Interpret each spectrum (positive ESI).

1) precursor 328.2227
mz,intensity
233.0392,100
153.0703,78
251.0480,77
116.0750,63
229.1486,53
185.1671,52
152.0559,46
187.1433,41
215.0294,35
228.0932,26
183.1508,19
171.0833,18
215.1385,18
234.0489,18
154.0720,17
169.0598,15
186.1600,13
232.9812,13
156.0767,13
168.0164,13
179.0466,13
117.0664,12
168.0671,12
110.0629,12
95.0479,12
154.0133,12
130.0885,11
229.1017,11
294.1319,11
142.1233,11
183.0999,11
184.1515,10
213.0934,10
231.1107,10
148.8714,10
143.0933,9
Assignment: Ion formula C16H30N3O4+; adduct and structure open. A better scan would help confirm this. Eluted at 143 s.

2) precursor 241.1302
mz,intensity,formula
124.0881,100,C6H10N3+
170.0951,26,
125.0872,14,
109.0742,13,
110.0737,12,
224.1004,12,
178.0981,10,C9H12N3O+
136.0890,9,
97.0780,7,
95.0638,6,
153.0614,6,
195.1272,6,
171.0948,5,
141.0999,5,
96.0737,5,
107.0634,4,
166.1045,4,
113.0402,4,
196.0975,4,
125.0701,4,
111.0781,3,
167.0990,3,
197.1614,3,
124.0006,3,
Assignment: Likely formula C10H16N4O3 ([M+H]+, ion C10H17N4O3+). A better scan would help confirm this. Confidence 0.92. Eluted at 51 s.
Chance of each structure for C10H16N4O3 [M+H]+: Balenine, Cn1cnc(CC(NC(=O)CCN)C(=O)O)c1, p=23% | Anserine, Cn1cncc1CC(NC(=O)CCN)C(=O)O, p=4% | none of these, p=73%

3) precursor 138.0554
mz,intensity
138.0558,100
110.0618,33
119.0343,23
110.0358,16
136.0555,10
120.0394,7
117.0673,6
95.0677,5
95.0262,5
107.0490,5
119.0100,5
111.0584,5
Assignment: Tentative composition C7H8NO2+. Eluted at 18 s.

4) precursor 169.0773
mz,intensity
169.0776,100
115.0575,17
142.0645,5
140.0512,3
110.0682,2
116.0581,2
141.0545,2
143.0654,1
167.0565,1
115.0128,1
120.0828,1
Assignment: Tentative composition C11H9N2+. A better scan would help confirm this. Eluted at 201 s.

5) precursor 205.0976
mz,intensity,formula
146.0621,100,
118.0668,61,C8H8N+
144.0812,41,C10H10N+
143.0745,27,
170.0605,18,C11H8NO+
132.0843,18,
115.0525,16,
159.0919,15,C10H11N2+
188.0688,10,
142.0625,10,
130.0682,10,
147.0643,8,
160.0812,7,
119.0720,5,
118.0368,5,
117.0644,4,
158.0830,3,
171.0644,3,
Assignment: Tentative composition C11H13N2O2+. A better scan would help confirm this. Confidence 0.82. Eluted at 47 s.
Chance of each structure for C11H12N2O2 [M+H]+: Tryptophan, NC(Cc1c[nH]c2ccccc12)C(=O)O, p=17% | none of these, p=83%

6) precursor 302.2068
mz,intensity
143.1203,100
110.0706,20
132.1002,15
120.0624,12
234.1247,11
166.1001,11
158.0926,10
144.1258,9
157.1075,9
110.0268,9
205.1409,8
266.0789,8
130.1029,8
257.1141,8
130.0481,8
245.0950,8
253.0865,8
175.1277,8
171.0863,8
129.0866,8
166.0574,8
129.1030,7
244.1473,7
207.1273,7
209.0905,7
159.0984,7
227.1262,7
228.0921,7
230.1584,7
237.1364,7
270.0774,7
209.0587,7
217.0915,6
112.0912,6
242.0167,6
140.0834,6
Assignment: Tentative composition C14H28N3O4+. This ion alone may not settle the call. Some main peaks are unassigned, so the spectrum may be mixed. Eluted at 201 s.

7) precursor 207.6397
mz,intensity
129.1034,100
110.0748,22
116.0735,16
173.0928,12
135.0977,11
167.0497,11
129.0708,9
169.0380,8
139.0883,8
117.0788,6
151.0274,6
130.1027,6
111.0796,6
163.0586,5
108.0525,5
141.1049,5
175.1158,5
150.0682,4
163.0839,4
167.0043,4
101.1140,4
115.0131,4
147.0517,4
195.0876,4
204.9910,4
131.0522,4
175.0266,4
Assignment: Formula: undetermined. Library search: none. Eluted at 191 s.

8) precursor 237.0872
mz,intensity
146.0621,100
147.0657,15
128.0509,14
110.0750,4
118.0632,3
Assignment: Ion formula C11H13N2O4+; adduct and structure open. A better scan would help confirm this. Some main peaks are unassigned, so the spectrum may be mixed. Eluted at 25 s.

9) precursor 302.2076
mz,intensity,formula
143.1173,100,C7H15N2O+
110.0726,13,C5H8N3+
116.0727,12,
169.0972,10,C8H13N2O2+
144.1189,9,
130.0849,9,
114.0588,9,
146.0616,8,C9H8NO+
276.0880,8,
111.0856,8,
156.0704,8,
133.0161,7,
153.0269,7,
129.1014,7,C6H13N2O+
270.1906,7,
132.1021,7,C6H14NO2+
181.1061,7,
96.0852,7,
110.0580,7,
259.0871,7,
191.1024,6,C7H15N2O4+
156.0979,6,
132.0835,6,
159.0446,6,C10H7O2+
185.1021,6,
150.0728,6,
195.0837,6,
163.9997,6,
228.1723,6,C11H22N3O2+
229.1460,6,C12H21O4+
194.1121,6,
209.1037,6,
240.0912,6,
98.0640,6,
268.1003,6,
120.0828,5,
Assignment: Tentative composition C14H28N3O4+. Confidence 0.54. Eluted at 206 s.
Chance of each structure for C14H27N3O4 [M+H]+: Gly-Ile-Ile, CCC(C)C(NC(=O)C(NC(=O)CN)C(C)CC)C(=O)O, p=14% | Gly-Leu-Ile, CCC(C)C(NC(=O)C(CC(C)C)NC(=O)CN)C(=O)O, p=6% | Gly-Ile-Leu, CCC(C)C(NC(=O)CN)C(=O)NC(CC(C)C)C(=O)O, p=5% | Gly-Leu-Leu, CC(C)CC(NC(=O)C(CC(C)C)NC(=O)CN)C(=O)O, p=4% | none of these, p=71%

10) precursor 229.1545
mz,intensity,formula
229.1541,100,C11H21N2O3+ (precursor)
142.0866,53,C7H12NO2+
114.0596,19,
110.0704,9,
154.0834,8,
143.0924,7,
114.0935,7,
100.0729,6,
132.0781,6,
118.0879,6,C5H12NO2+
184.1363,5,
96.0815,5,C6H10N+
210.1379,4,
124.0732,4,
121.0874,4,C5H13O3+
176.1275,4,C8H18NO3+
111.0389,3,
170.0814,3,C8H12NO3+
95.0620,3,C5H7N2+
183.1109,3,
112.8944,3,
130.0925,3,
141.1030,3,C7H13N2O+
144.9678,3,
157.0140,3,
175.0935,3,
117.0785,3,
162.0616,3,
154.1219,3,C9H16NO+
Assignment: Tentatively Tmap, CC(C(=O)N1CCCC1C(=O)[O-])[N+](C)(C)C (C11H21N2O3, [M]+). A better scan would help confirm this. Confidence 0.61. Eluted at 28 s.
Chance of each structure for C11H20N2O3 [M]+: Tmap, CC(C(=O)N1CCCC1C(=O)[O-])[N+](C)(C)C, p=61% | none of these, p=39%

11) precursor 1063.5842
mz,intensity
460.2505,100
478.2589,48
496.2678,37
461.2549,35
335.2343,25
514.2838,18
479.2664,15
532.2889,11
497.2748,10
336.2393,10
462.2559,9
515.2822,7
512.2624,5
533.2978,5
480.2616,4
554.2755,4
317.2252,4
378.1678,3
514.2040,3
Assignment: Likely formula C26H45NO8S ([2M+H]+, ion C52H91N2O16S2+). Class: Steroids and steroid derivatives. This ion alone may not settle the call. Confidence 0.89. Eluted at 214 s.

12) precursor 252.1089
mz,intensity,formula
136.0629,100,C5H6N5+
195.1141,89,
137.0460,29,C5H5N4O+
167.1171,11,
125.0726,8,C6H9N2O+
194.1292,5,
119.0377,3,
196.1163,3,
Assignment: [M+H]+ of C10H13N5O3; a weak lead is Deoxyadenosine, Nc1ncnc2c1ncn2C1CC(O)C(CO)O1 or something close to it. Confidence 0.67. Eluted at 26 s.
Chance of each structure for C10H13N5O3 [M+H]+: Deoxyadenosine, Nc1ncnc2c1ncn2C1CC(O)C(CO)O1, p=41% | 5'-deoxyadenosine, CC1OC(n2cnc3c(N)ncnc32)C(O)C1O, p=6% | cordycepin, Nc1ncnc2c1ncn2C1OC(CO)CC1O, p=5% | none of these, p=48%

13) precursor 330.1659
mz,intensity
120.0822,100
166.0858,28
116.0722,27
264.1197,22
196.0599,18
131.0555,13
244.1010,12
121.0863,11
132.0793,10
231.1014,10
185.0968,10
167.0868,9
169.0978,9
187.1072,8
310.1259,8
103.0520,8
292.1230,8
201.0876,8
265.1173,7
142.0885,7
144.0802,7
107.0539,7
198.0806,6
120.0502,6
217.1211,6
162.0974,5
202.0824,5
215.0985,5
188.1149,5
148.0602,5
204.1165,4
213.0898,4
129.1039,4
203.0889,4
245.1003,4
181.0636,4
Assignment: Low-mass fragments fit 120.0822 C8H10N+, 116.0722 C5H10NO2+. Possible markers: 120.0822 (phenylalanine immonium). Ranked ion formulas (unconfirmed): C14H24N3O6+, score 0.15. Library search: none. Eluted at 36 s.

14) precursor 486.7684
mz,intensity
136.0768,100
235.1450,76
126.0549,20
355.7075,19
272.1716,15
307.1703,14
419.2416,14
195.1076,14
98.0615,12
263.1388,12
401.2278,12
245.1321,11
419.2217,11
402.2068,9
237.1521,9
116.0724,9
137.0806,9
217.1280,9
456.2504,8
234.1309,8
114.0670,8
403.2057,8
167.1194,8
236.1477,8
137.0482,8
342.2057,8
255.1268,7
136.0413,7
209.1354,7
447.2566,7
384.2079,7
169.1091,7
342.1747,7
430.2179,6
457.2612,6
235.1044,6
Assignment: Low-mass fragments fit 116.0724 C5H10NO2+, 98.0615 C5H8NO+. Formula: undetermined. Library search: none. Eluted at 226 s.

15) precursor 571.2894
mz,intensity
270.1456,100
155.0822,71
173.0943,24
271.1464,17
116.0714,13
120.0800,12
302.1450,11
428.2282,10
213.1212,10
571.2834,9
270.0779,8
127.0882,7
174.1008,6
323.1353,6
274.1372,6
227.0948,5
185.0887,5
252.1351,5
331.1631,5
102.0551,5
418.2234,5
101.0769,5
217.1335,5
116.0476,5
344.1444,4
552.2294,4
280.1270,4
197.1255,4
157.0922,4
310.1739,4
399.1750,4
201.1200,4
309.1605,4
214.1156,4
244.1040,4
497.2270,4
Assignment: Low-mass fragments fit 127.0882 C6H11N2O+, 116.0714 C5H10NO2+. Formula: undetermined. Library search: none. Eluted at 179 s.

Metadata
Source given for the study: animalia
Acquired on: maXis
Preparation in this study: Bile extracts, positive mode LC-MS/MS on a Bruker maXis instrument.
Material: bile
Method: positive mode LC-MS/MS, maXis
Study: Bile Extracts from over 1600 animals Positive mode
